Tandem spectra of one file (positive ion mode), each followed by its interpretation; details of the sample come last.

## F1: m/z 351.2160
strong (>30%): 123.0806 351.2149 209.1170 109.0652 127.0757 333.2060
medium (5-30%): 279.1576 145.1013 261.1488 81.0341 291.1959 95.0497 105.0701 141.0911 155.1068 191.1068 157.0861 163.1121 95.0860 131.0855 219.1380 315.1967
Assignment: Neutral losses: H2O to 333.2060, 2 H2O to 315.1967, C2H4O2 to 291.1959. Low-mass fragments fit 163.1121 C11H15O+, 157.0861 C8H13O3+, 155.1068 C9H15O2+, 145.1013 C11H13+, 141.0911 C8H13O2+, 131.0855 C10H11+, 127.0757 C7H11O2+, 123.0806 C8H11O+, 109.0652 C7H9O+, 105.0701 C8H9+, 95.0860 C7H11+, 95.0497 C6H7O+, 81.0341 C5H5O+. No confident formula. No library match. Observed at 9.2 min.

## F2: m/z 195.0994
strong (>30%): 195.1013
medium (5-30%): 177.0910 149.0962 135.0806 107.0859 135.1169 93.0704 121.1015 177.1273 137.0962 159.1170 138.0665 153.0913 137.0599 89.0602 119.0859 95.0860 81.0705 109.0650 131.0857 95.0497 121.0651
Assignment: Ion formula probably C9H16NaO3+. Observed at 5.3 min.
Peak assignments: m/z 81.0705 C6H9+; m/z 89.0602 C4H9O2+; m/z 93.0704 C7H9+; m/z 95.0497 C6H7O+; m/z 95.0860 C7H11+; m/z 107.0859 C8H11+ (loss of CH5NaO3); m/z 109.0650 C7H9O+ (loss of C2H7NaO2); m/z 119.0859 C9H11+ (loss of H5NaO3); m/z 121.0651 C8H9O+ (loss of CH7NaO2); m/z 121.1015 C9H13+ (loss of H3NaO3); m/z 135.0806 C9H11O+ (loss of H5NaO2); m/z 137.0962 C9H13O+ (loss of H3NaO2); m/z 153.0913 C9H13O2+ (loss of H3NaO); m/z 195.1013 C9H16NaO3+ (precursor)

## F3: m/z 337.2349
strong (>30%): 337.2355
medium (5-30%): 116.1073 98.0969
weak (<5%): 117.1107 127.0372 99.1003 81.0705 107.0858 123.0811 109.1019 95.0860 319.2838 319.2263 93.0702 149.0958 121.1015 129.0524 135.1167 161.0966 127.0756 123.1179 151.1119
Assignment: Composition C18H34NaO4+; not identified further. This ion alone may not settle the call. Observed at 9.6 min.

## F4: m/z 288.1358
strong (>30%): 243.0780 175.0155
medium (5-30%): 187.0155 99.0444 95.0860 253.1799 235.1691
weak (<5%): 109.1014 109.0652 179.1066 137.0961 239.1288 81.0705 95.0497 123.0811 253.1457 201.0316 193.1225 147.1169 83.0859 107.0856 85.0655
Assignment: Neutral losses: C2H7N to 243.0780. Low-mass fragments fit 99.0444 C5H7O2+, 95.0860 C7H11+. No confident formula. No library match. Observed at 7.3 min.

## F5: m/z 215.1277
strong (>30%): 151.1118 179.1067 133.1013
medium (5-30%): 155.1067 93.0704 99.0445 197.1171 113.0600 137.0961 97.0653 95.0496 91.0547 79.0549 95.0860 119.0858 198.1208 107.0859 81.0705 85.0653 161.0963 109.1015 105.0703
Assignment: A weak lead: FA 11:2;O2, C11H18O4, [M+H]+. Observed at 4.7 min.
Peak assignments: m/z 79.0549 C6H7+; m/z 81.0705 C6H9+; m/z 85.0653 C5H9O+; m/z 91.0547 C7H7+; m/z 93.0704 C7H9+; m/z 95.0496 C6H7O+; m/z 95.0860 C7H11+; m/z 97.0653 C6H9O+; m/z 99.0445 C5H7O2+; m/z 105.0703 C8H9+; m/z 107.0859 C8H11+; m/z 109.1015 C8H13+; m/z 113.0600 C6H9O2+; m/z 119.0858 C9H11+ (loss of C2H8O4); m/z 133.1013 C10H13+ (loss of CH6O4); m/z 137.0961 C9H13O+ (loss of C2H6O3); m/z 151.1118 C10H15O+ (loss of CH2O2 + H2O); m/z 155.1067 C9H15O2+ (loss of C2H4O2); m/z 161.0963 C11H13O+ (loss of 3 H2O); m/z 179.1067 C11H15O2+ (loss of 2 H2O); m/z 197.1171 C11H17O3+ (loss of H2O)

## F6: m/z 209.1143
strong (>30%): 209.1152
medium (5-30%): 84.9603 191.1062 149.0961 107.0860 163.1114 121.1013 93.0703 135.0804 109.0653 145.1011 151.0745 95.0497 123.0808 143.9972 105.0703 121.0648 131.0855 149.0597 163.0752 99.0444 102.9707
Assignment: Ion formula probably C10H18NaO3+. Possibly formed in the source. Observed at 4.5 min.
Peak assignments: m/z 93.0703 C7H9+; m/z 95.0497 C6H7O+; m/z 99.0444 C5H7O2+; m/z 105.0703 C8H9+; m/z 107.0860 C8H11+; m/z 109.0653 C7H9O+; m/z 121.0648 C8H9O+ (loss of C2H9NaO2); m/z 121.1013 C9H13+ (loss of CH5NaO3); m/z 123.0808 C8H11O+ (loss of C2H7NaO2); m/z 131.0855 C10H11+ (loss of H7NaO3); m/z 135.0804 C9H11O+ (loss of CH7NaO2); m/z 149.0961 C10H13O+ (loss of H5NaO2); m/z 209.1152 C10H18NaO3+ (precursor)

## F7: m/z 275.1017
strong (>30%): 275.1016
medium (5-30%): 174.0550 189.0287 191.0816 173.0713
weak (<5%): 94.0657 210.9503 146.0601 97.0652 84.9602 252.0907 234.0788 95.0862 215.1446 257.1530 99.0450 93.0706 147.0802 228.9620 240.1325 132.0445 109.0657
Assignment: Ion formula probably C10H21NaO5P+. This ion alone may not settle the call. Observed at 5.3 min.
Peak assignments: m/z 93.0706 C7H9+; m/z 95.0862 C7H11+; m/z 97.0652 C6H9O+; m/z 99.0450 C5H7O2+; m/z 109.0657 C7H9O+; m/z 147.0802 C10H11O+; m/z 189.0287 C5H11NaO4P+ (loss of C5H10O); m/z 191.0816 C6H17NaO3P+ (loss of C4H4O2); m/z 275.1016 C10H21NaO5P+ (precursor)

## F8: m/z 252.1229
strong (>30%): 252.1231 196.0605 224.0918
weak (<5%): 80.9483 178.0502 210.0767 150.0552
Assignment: [M+H]+ of C13H17NO4, probably CCOC(=O)c1cc(C(=O)OCC)c(C)nc1C. Class: Pyridines and derivatives. Observed at 8.9 min.
Possible structures for C13H17NO4 [M+H]+ (probability): CCOC(=O)c1cc(C(=O)OCC)c(C)nc1C 0.73; diethyl 2-ethylpyridine-3,5-dicarboxylate, CCOC(=O)c1cnc(CC)c(C(=O)OCC)c1 0.08; other 0.19
Peak assignments: m/z 178.0502 C9H8NO3+ (loss of C4H10O); m/z 196.0605 C9H10NO4+ (loss of C4H8); m/z 224.0918 C11H14NO4+ (loss of C2H4); m/z 252.1231 C13H18NO4+ (precursor)

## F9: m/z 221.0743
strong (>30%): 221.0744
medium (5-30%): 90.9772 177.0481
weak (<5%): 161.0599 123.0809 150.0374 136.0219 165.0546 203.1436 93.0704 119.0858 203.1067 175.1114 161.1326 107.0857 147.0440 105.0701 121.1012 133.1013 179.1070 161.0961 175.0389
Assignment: Ion formula probably C11H13N2OS+. The call may need more than this one scan. Observed at 6.7 min.

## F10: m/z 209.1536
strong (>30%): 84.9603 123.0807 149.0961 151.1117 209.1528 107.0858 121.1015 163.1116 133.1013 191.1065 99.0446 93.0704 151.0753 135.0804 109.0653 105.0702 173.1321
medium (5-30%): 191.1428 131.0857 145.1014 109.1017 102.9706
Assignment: C13H21O2+; most likely C13H20O2 as [M+H]+. No structure assigned. Observed at 4.8 min.
Possible structures for C13H20O2 [M+H]+ (probability): CC(=O)C=CC12OC1(C)CCCC2(C)C 0.10; CC(=O)C=CC1C(C)=CC(O)CC1(C)C 0.06; other 0.84
Peak assignments: m/z 93.0704 C7H9+; m/z 99.0446 C5H7O2+; m/z 105.0702 C8H9+; m/z 107.0858 C8H11+; m/z 109.0653 C7H9O+; m/z 109.1017 C8H13+; m/z 121.1015 C9H13+ (loss of C4H8O2); m/z 123.0807 C8H11O+ (loss of C5H10O); m/z 131.0857 C10H11+ (loss of C3H10O2); m/z 133.1013 C10H13+ (loss of C3H8O2); m/z 135.0804 C9H11O+ (loss of C4H10O); m/z 145.1014 C11H13+ (loss of C2H8O2); m/z 149.0961 C10H13O+ (loss of C3H8O); m/z 151.0753 C9H11O2+ (loss of C4H10); m/z 151.1117 C10H15O+ (loss of C3H6O); m/z 163.1116 C11H15O+ (loss of C2H6O); m/z 173.1321 C13H17+ (loss of 2 H2O); m/z 191.1428 C13H19O+ (loss of H2O); m/z 209.1528 C13H21O2+ (precursor)

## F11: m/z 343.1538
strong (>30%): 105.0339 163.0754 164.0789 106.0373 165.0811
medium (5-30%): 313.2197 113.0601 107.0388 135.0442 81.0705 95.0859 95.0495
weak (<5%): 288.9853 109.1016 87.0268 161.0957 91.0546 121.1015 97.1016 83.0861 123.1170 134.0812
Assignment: [M+H]+ of C20H22O5; a weak lead is Di(propylene glycol) dibenzoate, CC(COCC(C)OC(=O)c1ccccc1)OC(=O)c1ccccc1 or something close to it. Some main peaks are unassigned, so the spectrum may be mixed. Observed at 10.5 min.

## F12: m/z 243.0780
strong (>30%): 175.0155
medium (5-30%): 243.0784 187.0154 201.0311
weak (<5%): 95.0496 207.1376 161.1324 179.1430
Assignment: [M+H]+ of C11H15O4P; best candidate, uncertain: CC1(C)COP(=O)(Oc2ccccc2)OC1. Class: Organic phosphoric acids and derivatives. Observed at 7.1 min.
Possible structures for C11H15O4P [M+H]+ (probability): CC1(C)COP(=O)(Oc2ccccc2)OC1 0.52; other 0.48
Peak assignments: m/z 95.0496 C6H7O+; m/z 175.0155 C6H8O4P+ (loss of C5H8); m/z 187.0154 C7H8O4P+ (loss of C4H8); m/z 201.0311 C8H10O4P+ (loss of C3H6); m/z 243.0784 C11H16O4P+ (precursor)

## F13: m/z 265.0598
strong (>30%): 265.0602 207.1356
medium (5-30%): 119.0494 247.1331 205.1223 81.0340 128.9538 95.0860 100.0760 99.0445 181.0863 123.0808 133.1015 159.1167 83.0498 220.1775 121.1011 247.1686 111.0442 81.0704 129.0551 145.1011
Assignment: Ion formula probably C11H15NaO4P+. This ion alone may not settle the call. Observed at 7.2 min.

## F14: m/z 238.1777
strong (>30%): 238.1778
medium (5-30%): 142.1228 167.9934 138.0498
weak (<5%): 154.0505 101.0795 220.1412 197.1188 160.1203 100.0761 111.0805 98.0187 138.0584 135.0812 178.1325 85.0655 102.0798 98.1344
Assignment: Composition C12H25NNaO2+; not identified further. This ion alone may not settle the call. Observed at 6.7 min.

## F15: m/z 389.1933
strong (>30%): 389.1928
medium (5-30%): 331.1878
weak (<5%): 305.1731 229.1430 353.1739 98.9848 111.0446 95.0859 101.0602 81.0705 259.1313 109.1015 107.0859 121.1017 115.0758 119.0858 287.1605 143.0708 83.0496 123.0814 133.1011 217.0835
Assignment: Ion formula probably C20H30NaO6+. Observed at 9.8 min.
Peak assignments: m/z 81.0705 C6H9+; m/z 83.0496 C5H7O+; m/z 95.0859 C7H11+; m/z 101.0602 C5H9O2+; m/z 107.0859 C8H11+; m/z 109.1015 C8H13+; m/z 111.0446 C6H7O2+; m/z 115.0758 C6H11O2+; m/z 119.0858 C9H11+; m/z 121.1017 C9H13+; m/z 123.0814 C8H11O+; m/z 133.1011 C10H13+; m/z 143.0708 C7H11O3+; m/z 217.0835 C11H14NaO3+; m/z 259.1313 C14H20NaO3+; m/z 305.1731 C16H26NaO4+ (loss of C4H4O2); m/z 331.1878 C18H28NaO4+ (loss of C2H2O2); m/z 389.1928 C20H30NaO6+ (precursor)

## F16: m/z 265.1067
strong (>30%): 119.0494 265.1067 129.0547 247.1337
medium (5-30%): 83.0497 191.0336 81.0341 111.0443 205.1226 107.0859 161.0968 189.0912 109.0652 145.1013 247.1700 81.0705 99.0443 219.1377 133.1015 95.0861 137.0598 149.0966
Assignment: Ion formula probably C14H17O5+. Observed at 7.5 min.
Peak assignments: m/z 81.0341 C5H5O+; m/z 81.0705 C6H9+; m/z 83.0497 C5H7O+; m/z 95.0861 C7H11+; m/z 99.0443 C5H7O2+; m/z 107.0859 C8H11+; m/z 109.0652 C7H9O+; m/z 111.0443 C6H7O2+; m/z 119.0494 C8H7O+; m/z 129.0547 C6H9O3+; m/z 133.1015 C10H13+; m/z 137.0598 C8H9O2+; m/z 145.1013 C11H13+; m/z 149.0966 C10H13O+; m/z 161.0968 C11H13O+; m/z 189.0912 C12H13O2+ (loss of C2H4O3); m/z 191.0336 C10H7O4+ (loss of C4H10O); m/z 265.1067 C14H17O5+ (precursor)

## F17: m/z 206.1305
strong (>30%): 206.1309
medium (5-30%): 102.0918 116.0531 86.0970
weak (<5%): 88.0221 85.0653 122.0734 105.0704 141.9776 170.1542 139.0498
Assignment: Ion formula probably C10H21ClNO+. Observed at 7.7 min.
Possible structures for C10H20ClNO [M+H]+ (probability): N-(5-chloropentan-2-yl)pentanamide, CCCCC(=O)NC(C)CCCCl 0.12; other 0.88
Peak assignments: m/z 85.0653 C5H9O+; m/z 86.0970 C5H12N+; m/z 102.0918 C5H12NO+; m/z 122.0734 C5H13ClN+ (loss of C5H8O); m/z 170.1542 C10H20NO+ (loss of HCl); m/z 206.1309 C10H21ClNO+ (precursor)

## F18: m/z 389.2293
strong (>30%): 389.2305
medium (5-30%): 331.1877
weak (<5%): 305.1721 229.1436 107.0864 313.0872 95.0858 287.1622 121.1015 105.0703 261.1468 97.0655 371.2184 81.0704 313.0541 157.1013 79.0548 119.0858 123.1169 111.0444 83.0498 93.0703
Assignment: Ion formula probably C21H34NaO5+. Observed at 9.8 min.

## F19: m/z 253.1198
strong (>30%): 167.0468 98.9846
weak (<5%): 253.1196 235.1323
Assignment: Ion formula probably C10H22O5P+. Observed at 5.3 min.
Possible structures for C10H21O5P [M+H]+ (probability): CC(C)(CO)COP1(=O)OCC(C)(C)CO1 (in silico) 0.14; CCC(OP1(=O)OCC(C)(C)CO1)C(C)O 0.07; other 0.79
Peak assignments: m/z 98.9846 H4O4P+; m/z 167.0468 C5H12O4P+ (loss of C5H10O); m/z 253.1196 C10H22O5P+ (precursor)

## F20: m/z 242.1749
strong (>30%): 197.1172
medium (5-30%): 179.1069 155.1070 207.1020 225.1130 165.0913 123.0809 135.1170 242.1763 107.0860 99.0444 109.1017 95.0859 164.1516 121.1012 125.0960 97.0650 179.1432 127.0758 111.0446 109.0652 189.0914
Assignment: C13H24NO3+; most likely C13H20O3 as [M+NH4]+. No structure assigned. Observed at 4.9 min.
Peak assignments: m/z 95.0859 C7H11+; m/z 97.0650 C6H9O+; m/z 99.0444 C5H7O2+; m/z 107.0860 C8H11+; m/z 109.0652 C7H9O+; m/z 109.1017 C8H13+; m/z 111.0446 C6H7O2+; m/z 121.1012 C9H13+; m/z 123.0809 C8H11O+; m/z 125.0960 C8H13O+; m/z 127.0758 C7H11O2+; m/z 135.1170 C10H15+; m/z 155.1070 C9H15O2+ (loss of C4H9NO); m/z 165.0913 C10H13O2+ (loss of C3H11NO); m/z 179.1069 C11H15O2+ (loss of C2H9NO); m/z 179.1432 C12H19O+ (loss of CH5NO2); m/z 197.1172 C11H17O3+ (loss of C2H7N); m/z 242.1763 C13H24NO3+ (precursor)

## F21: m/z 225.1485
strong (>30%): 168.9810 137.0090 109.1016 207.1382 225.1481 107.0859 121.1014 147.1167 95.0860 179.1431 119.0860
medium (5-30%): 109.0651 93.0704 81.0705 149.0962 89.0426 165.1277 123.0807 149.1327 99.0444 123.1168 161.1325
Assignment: C13H21O3+; most likely C13H20O3 as [M+H]+. No structure assigned. Observed at 7.1 min.
Peak assignments: m/z 81.0705 C6H9+; m/z 93.0704 C7H9+; m/z 95.0860 C7H11+; m/z 99.0444 C5H7O2+; m/z 107.0859 C8H11+; m/z 109.0651 C7H9O+; m/z 109.1016 C8H13+; m/z 119.0860 C9H11+; m/z 121.1014 C9H13+; m/z 123.0807 C8H11O+; m/z 123.1168 C9H15+; m/z 147.1167 C11H15+ (loss of C2H6O3); m/z 149.0962 C10H13O+ (loss of C3H8O2); m/z 149.1327 C11H17+ (loss of C2H4O3); m/z 161.1325 C12H17+ (loss of CH2O2 + H2O); m/z 165.1277 C11H17O+ (loss of C2H4O2); m/z 179.1431 C12H19O+ (loss of CH2O2); m/z 207.1382 C13H19O2+ (loss of H2O); m/z 225.1481 C13H21O3+ (precursor)

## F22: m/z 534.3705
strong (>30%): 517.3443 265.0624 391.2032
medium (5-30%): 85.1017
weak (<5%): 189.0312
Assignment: Ion formula probably C31H53NO4P+. Class: Organic phosphoric acids and derivatives. Observed at 12.8 min.
Peak assignments: m/z 85.1017 C6H13+; m/z 265.0624 C13H14O4P+; m/z 391.2032 C22H32O4P+; m/z 517.3443 C31H50O4P+ (loss of NH3)

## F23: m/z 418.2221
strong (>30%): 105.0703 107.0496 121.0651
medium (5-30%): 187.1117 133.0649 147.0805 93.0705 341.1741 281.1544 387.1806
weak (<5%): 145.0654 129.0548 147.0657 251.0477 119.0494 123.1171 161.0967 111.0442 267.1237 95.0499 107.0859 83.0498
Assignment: Ion formula probably C23H32NO6+. Observed at 9.0 min.
Peak assignments: m/z 93.0705 C7H9+; m/z 105.0703 C8H9+; m/z 107.0496 C7H7O+; m/z 121.0651 C8H9O+; m/z 129.0548 C6H9O3+; m/z 133.0649 C9H9O+; m/z 145.0654 C10H9O+; m/z 147.0657 C6H11O4+; m/z 147.0805 C10H11O+; m/z 187.1117 C13H15O+; m/z 281.1544 C19H21O2+; m/z 387.1806 C22H27O6+ (loss of CH5N)

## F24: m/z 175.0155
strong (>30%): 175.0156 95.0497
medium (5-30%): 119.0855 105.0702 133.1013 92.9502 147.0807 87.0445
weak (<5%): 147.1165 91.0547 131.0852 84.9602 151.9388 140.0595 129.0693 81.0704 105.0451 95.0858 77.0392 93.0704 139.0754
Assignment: Ion formula probably C6H8O4P+. The call may need more than this one scan. Observed at 7.3 min.

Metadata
Study organism: Lingulodinium
Acquired on: Q Exactive
Sample metadata: material: sea spray aerosol (PPL extracted); method: positive mode; setting: coastal pier, red tide bloom
Title: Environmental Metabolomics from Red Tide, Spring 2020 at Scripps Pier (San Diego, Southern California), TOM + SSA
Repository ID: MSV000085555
